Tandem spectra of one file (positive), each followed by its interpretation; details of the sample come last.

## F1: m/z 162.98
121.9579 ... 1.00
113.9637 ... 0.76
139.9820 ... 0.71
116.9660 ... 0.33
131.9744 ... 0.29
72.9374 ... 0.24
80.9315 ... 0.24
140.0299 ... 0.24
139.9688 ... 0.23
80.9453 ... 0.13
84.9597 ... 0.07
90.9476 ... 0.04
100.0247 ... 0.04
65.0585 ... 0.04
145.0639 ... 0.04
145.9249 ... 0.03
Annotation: Likely inorganic or metal-containing ion. Elutes at 3.7 min.

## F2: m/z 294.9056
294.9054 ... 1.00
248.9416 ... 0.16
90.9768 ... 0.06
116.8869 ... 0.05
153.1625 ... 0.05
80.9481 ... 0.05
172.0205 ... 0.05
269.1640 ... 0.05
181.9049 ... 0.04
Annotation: Likely inorganic or metal-containing ion. Elutes at 0.3 min.

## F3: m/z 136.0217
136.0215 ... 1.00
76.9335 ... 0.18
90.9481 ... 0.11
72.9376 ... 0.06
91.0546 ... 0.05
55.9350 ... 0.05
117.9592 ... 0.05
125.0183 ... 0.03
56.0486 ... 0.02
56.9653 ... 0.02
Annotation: Likely inorganic or metal-containing ion. Elutes at 0.9 min.

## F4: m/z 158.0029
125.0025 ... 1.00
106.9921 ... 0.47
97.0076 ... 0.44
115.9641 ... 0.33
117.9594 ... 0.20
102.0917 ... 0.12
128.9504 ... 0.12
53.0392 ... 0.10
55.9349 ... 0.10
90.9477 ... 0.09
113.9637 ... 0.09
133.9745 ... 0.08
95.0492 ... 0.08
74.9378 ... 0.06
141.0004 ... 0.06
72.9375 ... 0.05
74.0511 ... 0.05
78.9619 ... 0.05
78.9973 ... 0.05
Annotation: Formula: undetermined. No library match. Elutes at 1.9 min.

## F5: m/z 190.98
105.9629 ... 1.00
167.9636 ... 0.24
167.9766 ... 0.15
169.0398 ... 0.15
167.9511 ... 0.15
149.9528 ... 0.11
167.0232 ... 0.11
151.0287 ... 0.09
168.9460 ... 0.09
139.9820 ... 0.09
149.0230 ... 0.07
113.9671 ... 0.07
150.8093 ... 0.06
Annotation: Likely inorganic or metal-containing ion. A better scan would help confirm this. Elutes at 4.1 min.

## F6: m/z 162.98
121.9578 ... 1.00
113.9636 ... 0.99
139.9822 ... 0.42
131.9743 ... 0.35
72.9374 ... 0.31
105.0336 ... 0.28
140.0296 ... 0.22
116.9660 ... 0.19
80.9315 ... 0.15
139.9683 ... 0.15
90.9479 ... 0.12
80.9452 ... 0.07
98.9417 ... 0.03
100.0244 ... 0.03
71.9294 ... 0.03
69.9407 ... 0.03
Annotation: Likely inorganic or metal-containing ion. Elutes at 4.3 min.

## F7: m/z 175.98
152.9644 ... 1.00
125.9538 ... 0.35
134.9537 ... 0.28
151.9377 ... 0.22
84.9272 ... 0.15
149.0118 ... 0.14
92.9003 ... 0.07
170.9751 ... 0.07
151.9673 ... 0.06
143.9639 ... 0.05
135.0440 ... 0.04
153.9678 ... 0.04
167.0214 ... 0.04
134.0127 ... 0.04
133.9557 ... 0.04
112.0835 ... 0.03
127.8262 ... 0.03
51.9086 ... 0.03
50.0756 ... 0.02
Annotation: Likely inorganic or metal-containing ion. Elutes at 4.0 min.

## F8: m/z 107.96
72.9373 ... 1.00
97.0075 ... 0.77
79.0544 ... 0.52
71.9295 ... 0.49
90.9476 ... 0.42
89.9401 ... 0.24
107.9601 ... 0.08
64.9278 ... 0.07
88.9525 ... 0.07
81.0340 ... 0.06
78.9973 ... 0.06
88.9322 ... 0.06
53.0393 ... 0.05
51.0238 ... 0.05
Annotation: Likely inorganic or metal-containing ion. Elutes at 2.0 min.

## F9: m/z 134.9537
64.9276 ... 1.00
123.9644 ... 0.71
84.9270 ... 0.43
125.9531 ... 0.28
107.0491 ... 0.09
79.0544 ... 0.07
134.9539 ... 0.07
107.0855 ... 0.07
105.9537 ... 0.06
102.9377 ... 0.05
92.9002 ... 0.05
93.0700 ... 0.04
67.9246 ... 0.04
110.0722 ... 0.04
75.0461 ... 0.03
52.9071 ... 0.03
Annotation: Likely inorganic or metal-containing ion. Elutes at 4.0 min.

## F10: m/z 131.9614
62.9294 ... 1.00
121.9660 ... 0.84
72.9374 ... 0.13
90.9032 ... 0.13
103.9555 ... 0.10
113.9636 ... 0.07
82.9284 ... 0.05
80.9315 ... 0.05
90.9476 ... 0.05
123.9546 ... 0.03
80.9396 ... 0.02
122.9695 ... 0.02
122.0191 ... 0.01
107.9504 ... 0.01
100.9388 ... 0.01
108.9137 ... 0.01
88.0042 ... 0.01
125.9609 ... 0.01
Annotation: Likely inorganic or metal-containing ion. Elutes at 5.4 min.

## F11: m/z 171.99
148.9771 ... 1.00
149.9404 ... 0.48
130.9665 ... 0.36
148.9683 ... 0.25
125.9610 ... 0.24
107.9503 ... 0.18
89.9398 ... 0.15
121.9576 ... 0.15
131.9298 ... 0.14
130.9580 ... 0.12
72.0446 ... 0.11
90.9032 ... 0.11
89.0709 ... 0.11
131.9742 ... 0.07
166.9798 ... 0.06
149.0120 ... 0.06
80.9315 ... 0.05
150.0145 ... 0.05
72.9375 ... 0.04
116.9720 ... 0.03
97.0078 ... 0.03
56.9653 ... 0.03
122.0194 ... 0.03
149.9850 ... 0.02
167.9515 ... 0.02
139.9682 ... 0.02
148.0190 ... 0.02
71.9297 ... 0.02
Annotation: Likely inorganic or metal-containing ion. Elutes at 3.0 min.

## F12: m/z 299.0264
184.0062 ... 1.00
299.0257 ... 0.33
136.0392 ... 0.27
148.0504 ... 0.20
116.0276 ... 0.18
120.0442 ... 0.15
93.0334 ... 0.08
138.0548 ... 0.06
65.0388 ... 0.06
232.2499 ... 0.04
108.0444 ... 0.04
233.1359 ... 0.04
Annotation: Formula: undetermined. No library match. Elutes at 2.8 min.

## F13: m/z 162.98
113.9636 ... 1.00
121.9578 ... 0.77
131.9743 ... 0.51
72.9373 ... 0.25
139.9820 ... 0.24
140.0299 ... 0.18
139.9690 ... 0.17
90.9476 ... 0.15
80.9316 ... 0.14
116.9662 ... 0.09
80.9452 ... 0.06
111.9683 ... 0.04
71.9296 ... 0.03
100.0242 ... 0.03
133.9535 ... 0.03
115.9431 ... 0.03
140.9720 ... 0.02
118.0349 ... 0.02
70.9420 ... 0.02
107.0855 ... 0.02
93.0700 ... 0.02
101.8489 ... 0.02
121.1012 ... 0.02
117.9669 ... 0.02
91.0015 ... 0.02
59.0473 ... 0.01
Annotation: Likely inorganic or metal-containing ion. Elutes at 4.8 min.

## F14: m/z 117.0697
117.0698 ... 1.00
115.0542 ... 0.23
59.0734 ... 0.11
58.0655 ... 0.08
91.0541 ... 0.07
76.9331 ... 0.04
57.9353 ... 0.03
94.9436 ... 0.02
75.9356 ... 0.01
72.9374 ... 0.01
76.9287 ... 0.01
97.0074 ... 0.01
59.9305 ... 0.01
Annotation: Formula: undetermined. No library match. Elutes at 4.4 min.

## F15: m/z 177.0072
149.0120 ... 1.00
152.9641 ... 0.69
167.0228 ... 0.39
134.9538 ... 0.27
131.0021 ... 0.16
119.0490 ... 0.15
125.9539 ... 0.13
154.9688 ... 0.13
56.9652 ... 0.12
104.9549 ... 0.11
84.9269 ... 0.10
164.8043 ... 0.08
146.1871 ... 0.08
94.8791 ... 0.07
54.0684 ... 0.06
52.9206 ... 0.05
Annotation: Likely metal adduct ion. Elutes at 3.5 min.

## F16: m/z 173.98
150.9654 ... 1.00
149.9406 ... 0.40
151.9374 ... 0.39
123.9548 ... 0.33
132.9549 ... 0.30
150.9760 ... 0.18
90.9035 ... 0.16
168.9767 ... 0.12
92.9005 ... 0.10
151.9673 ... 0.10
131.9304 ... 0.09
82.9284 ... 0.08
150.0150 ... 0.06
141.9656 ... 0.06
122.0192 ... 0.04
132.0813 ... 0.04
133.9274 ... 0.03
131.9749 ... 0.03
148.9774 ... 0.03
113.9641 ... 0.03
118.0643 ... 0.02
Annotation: Likely inorganic or metal-containing ion. Elutes at 3.8 min.

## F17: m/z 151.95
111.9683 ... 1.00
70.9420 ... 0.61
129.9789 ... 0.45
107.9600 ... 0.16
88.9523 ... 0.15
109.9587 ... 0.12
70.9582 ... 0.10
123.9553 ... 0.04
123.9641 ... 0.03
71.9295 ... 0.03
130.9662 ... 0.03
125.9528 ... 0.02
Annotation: Likely inorganic or metal-containing ion. Elutes at 5.3 min.

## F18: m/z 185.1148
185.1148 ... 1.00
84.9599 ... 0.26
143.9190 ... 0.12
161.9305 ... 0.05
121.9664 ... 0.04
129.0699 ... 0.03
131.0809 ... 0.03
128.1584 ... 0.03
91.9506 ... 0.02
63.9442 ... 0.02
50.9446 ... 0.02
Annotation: Formula: undetermined. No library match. Elutes at 3.1 min.

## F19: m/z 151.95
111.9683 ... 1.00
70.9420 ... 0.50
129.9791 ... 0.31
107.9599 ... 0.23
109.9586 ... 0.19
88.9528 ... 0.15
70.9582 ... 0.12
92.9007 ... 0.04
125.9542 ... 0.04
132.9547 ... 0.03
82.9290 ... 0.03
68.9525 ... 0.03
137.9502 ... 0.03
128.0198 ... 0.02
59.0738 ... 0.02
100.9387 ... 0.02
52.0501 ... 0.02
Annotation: Likely inorganic or metal-containing ion. Elutes at 4.0 min.

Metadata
Source: Rattus
Acquired on: Q Exactive
Preparation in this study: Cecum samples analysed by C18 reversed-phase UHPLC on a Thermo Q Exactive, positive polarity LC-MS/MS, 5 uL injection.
This injection: material: standard mix; method: C18 reversed-phase UHPLC, Q Exactive, positive mode; run type: standard
Dataset: SEED - Rat Cecum
